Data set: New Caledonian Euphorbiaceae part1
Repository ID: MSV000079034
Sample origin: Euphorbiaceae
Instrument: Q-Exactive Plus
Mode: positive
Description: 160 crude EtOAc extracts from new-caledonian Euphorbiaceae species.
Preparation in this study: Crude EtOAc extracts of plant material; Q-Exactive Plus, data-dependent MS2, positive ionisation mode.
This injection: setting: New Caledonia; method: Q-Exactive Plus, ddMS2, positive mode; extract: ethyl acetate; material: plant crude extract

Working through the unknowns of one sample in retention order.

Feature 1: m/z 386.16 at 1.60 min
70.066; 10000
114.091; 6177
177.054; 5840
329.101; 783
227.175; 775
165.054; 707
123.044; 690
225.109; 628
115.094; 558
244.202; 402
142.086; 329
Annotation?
By mass alone: 123.044 C7H7O2+, 114.091 C6H12NO+, 70.066 C4H8N+.

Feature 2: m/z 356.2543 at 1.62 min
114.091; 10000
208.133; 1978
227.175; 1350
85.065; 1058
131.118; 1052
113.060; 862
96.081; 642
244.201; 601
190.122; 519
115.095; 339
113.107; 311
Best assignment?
By mass alone: 131.118 C6H15N2O+, 114.091 C6H12NO+, 113.060 C6H9O2+, 96.081 C6H10N+, 85.065 C5H9O+.

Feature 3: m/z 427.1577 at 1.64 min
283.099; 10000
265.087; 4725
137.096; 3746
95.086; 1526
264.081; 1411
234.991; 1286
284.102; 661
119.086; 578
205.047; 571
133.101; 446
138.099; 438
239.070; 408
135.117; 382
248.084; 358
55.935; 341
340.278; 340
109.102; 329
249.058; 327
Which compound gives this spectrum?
By mass alone: 137.096 C9H13O+, 119.086 C9H11+, 95.086 C7H11+.

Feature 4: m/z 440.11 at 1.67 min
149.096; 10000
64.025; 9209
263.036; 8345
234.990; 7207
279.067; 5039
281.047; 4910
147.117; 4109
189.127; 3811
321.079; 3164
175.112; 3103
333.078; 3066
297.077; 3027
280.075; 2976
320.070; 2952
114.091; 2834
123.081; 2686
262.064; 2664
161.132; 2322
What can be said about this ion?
Probably not a sample metabolite as such: iron adduct ion, FeC16H31NO7Cl+.

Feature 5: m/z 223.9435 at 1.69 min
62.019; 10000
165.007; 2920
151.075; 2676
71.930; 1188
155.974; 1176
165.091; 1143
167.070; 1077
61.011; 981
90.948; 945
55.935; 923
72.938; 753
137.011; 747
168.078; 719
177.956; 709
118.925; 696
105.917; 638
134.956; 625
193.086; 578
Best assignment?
Reads as inorganic or metal-containing ion.

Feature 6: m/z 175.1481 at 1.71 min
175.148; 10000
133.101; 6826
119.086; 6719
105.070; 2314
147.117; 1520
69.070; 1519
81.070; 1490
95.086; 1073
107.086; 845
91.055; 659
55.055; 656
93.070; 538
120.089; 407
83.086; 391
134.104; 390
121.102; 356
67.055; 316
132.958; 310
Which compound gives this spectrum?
By mass alone: 147.117 C11H15+, 133.101 C10H13+, 119.086 C9H11+, 107.086 C8H11+, 105.070 C8H9+, 95.086 C7H11+, 81.070 C6H9+, 69.070 C5H9+.

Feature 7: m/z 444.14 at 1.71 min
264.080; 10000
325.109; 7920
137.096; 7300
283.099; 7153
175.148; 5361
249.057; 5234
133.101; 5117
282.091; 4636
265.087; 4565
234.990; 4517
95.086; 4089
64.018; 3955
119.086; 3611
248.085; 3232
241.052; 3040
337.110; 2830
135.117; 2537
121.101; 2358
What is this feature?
Probably not a sample metabolite as such: iron adduct ion, FeC14H32N2O10+.

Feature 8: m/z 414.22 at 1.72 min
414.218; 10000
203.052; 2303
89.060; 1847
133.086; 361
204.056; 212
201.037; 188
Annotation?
By mass alone: 133.086 C6H13O3+, 89.060 C4H9O2+.
